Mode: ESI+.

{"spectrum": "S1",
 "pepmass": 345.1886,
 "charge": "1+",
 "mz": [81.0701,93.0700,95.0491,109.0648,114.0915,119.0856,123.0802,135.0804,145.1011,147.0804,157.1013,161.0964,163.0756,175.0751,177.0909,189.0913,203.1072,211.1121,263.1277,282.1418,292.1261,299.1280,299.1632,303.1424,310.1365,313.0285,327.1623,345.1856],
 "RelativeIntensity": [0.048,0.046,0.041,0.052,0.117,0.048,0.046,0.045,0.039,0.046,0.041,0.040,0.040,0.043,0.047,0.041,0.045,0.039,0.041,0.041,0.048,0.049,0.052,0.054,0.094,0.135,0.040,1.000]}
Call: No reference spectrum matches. No formula scored well. Neutral losses: C3H6 to 303.1424. Low-mass fragments fit 157.1013 C12H13+, 145.1011 C11H13+, 135.0804 C9H11O+, 119.0856 C9H11+, 114.0915 C6H12NO+, 109.0648 C7H9O+, 95.0491 C6H7O+, 93.0700 C7H9+, 81.0701 C6H9+. Observed at 4.9 min.

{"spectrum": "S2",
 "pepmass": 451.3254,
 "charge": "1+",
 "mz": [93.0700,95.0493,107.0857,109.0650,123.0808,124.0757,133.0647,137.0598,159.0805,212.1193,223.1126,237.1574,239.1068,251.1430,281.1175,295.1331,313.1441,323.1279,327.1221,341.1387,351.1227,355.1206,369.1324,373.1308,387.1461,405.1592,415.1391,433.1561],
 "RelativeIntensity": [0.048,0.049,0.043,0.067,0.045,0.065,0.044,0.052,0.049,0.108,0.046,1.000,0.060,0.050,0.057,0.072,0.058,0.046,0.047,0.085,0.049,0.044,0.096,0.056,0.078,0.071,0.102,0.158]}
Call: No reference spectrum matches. No formula scored well. Low-mass fragments fit 137.0598 C8H9O2+, 124.0757 C7H10NO+, 109.0650 C7H9O+. Observed at 4.1 min.

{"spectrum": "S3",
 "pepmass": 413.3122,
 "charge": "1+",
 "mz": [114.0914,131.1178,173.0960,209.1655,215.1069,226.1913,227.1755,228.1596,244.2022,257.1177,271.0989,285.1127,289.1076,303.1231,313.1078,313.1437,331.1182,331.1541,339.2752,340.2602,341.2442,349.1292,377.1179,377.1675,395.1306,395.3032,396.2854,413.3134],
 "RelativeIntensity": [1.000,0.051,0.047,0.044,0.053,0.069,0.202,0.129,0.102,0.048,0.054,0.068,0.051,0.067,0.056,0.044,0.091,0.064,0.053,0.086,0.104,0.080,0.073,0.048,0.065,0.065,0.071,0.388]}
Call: Tentative composition C21H41N4O4+. Estimated probability 0.57. Observed at 4.2 min.
Peak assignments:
114.0914 C6H12NO+
131.1178 C6H15N2O+
173.0960 C12H13O+
209.1655 C12H21N2O+
215.1069 C14H15O2+
226.1913 C12H24N3O+
227.1755 C12H23N2O2+
228.1596 C12H22NO3+
244.2022 C12H26N3O2+
339.2752 C18H35N4O2+ (loss of C3H6O2)
340.2602 C18H34N3O3+ (loss of C3H7NO)
341.2442 C18H33N2O4+ (loss of C3H8N2)
396.2854 C21H38N3O4+ (loss of NH3)
413.3134 C21H41N4O4+ (precursor)

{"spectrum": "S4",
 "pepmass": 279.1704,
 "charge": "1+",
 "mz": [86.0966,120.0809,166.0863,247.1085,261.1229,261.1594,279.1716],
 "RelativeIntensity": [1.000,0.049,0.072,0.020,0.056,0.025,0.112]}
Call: Tentatively H-Leu-Phe-OH, CC(C)CC(N)C(=O)NC(Cc1ccccc1)C(=O)O or a related isomer (C15H22N2O3, [M+H]+). Class: Carboxylic acids and derivatives. Estimated probability 0.59. Observed at 4.1 min.
Peak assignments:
86.0966 C5H12N+
120.0809 C8H10N+
166.0863 C9H12NO2+
279.1716 C15H23N2O3+ (precursor)
Chance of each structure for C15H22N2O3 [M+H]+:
H-Leu-Phe-OH, CC(C)CC(N)C(=O)NC(Cc1ccccc1)C(=O)O (27%)
H-Ile-Phe, CCC(C)C(N)C(=O)NC(Cc1ccccc1)C(=O)O (7%)
none of these (66%)

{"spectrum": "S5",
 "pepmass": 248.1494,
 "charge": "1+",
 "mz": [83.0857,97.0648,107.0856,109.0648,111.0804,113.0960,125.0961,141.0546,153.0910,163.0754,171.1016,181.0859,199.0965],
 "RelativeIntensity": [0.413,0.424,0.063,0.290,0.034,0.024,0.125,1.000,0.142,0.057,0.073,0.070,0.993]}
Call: Ion C11H22NO5+, likely [M+NH4]+ of C11H18O5; structure open. Estimated probability 0.99. Observed at 4.7 min.
Peak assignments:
83.0857 C6H11+
97.0648 C6H9O+
107.0856 C8H11+
109.0648 C7H9O+
125.0961 C8H13O+
153.0910 C9H13O2+ (loss of C2H9NO3)
163.0754 C10H11O2+ (loss of CH11NO3)
171.1016 C9H15O3+ (loss of C2H7NO2)
181.0859 C10H13O3+ (loss of CH9NO2)
199.0965 C10H15O4+ (loss of CH7NO)

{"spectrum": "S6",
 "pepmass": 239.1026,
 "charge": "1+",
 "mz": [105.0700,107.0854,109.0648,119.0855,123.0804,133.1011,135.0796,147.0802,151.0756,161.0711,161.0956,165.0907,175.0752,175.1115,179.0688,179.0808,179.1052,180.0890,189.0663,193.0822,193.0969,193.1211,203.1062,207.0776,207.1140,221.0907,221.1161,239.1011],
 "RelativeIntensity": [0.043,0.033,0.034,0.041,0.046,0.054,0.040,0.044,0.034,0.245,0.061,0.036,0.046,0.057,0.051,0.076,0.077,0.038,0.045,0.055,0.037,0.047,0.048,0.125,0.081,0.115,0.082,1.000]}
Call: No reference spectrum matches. No formula scored well. Neutral losses: CH4O to 207.0776, CH2O2 to 193.0969, C2H4O2 to 179.0808. Low-mass fragments fit 151.0756 C9H11O2+, 147.0802 C10H11O+, 133.1011 C10H13+, 119.0855 C9H11+, 109.0648 C7H9O+, 107.0854 C8H11+, 105.0700 C8H9+. Observed at 4.3 min.

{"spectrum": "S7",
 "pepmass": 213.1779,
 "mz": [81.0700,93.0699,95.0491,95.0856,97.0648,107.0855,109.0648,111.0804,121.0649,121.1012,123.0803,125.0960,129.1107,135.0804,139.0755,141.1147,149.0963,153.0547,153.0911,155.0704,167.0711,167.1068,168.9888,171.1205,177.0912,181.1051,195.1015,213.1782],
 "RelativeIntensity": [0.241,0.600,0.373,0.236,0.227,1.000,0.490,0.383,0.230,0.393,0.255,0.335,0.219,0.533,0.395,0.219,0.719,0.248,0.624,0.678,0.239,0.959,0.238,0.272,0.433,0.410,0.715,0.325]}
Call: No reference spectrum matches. No formula scored well. Observed at 4.7 min.

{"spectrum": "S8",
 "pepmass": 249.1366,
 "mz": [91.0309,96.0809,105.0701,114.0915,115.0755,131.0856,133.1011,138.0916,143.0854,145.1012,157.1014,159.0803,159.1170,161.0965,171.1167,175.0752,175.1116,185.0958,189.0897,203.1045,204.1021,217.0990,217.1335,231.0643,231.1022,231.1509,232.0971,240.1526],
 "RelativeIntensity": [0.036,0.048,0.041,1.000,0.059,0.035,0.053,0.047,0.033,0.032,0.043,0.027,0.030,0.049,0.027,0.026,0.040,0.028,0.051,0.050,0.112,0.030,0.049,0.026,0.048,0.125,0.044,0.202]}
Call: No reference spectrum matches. No formula scored well. Low-mass fragments fit 133.1011 C10H13+, 115.0755 C6H11O2+, 114.0915 C6H12NO+. Observed at 4.4 min.

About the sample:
Source given for the study: environmental samples
Acquired on: Q Exactive
Material: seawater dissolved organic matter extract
Time: initial
Extract: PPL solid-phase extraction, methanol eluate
Setting: dark incubation experiment
Title: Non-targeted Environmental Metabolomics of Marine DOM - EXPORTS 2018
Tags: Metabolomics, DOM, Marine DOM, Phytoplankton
